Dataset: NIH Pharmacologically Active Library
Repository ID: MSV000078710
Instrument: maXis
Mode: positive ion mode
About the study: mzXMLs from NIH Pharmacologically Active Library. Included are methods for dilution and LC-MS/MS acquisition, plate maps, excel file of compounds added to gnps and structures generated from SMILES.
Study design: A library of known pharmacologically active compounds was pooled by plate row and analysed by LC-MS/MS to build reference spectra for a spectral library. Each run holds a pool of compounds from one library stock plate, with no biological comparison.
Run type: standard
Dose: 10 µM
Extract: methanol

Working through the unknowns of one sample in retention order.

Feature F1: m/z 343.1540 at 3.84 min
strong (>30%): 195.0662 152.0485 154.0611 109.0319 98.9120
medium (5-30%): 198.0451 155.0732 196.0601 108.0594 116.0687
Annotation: Ion formula probably C20H23O5+. This scan alone may not settle the call. Much of the strong signal is not assigned to this ion.

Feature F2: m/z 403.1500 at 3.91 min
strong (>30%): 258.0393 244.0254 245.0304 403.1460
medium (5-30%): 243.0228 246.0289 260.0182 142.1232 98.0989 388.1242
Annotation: Tentatively Sulforidazine, CN1CCCCC1CCN1c2ccccc2Sc2ccc(S(C)(=O)=O)cc21 or a related isomer (C21H26N2O2S2, [M+H]+). This scan alone may not settle the call.
Chance of each structure for C21H26N2O2S2 [M+H]+: Sulforidazine, CN1CCCCC1CCN1c2ccccc2Sc2ccc(S(C)(=O)=O)cc21 (0.31) | CSc1ccc2c(c1)N(CCC1CCCCN1C)c1ccccc1S2(=O)=O (0.05) | not listed (0.64)
Peak formulas, by exact mass: m/z 142.1232 C8H16NO+ | m/z 244.0254 C13H10NS2+ | m/z 258.0393 C14H12NS2+ | m/z 260.0182 C13H10NOS2+ | m/z 403.1460 C21H27N2O2S2+ (precursor)

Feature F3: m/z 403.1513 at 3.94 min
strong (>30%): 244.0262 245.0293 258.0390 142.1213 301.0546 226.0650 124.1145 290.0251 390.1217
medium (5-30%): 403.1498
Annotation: Tentatively Sulforidazine, CN1CCCCC1CCN1c2ccccc2Sc2ccc(S(C)(=O)=O)cc21 (C21H26N2O2S2, [M+H]+). This scan alone may not settle the call.
Chance of each structure for C21H26N2O2S2 [M+H]+: Sulforidazine, CN1CCCCC1CCN1c2ccccc2Sc2ccc(S(C)(=O)=O)cc21 (0.51) | CSc1ccc2c(c1)N(CCC1CCCCN1C)c1ccccc1S2(=O)=O (0.07) | not listed (0.42)
Peak formulas, by exact mass: m/z 142.1213 C8H16NO+ | m/z 244.0262 C13H10NS2+ | m/z 258.0390 C14H12NS2+ | m/z 403.1498 C21H27N2O2S2+ (precursor)
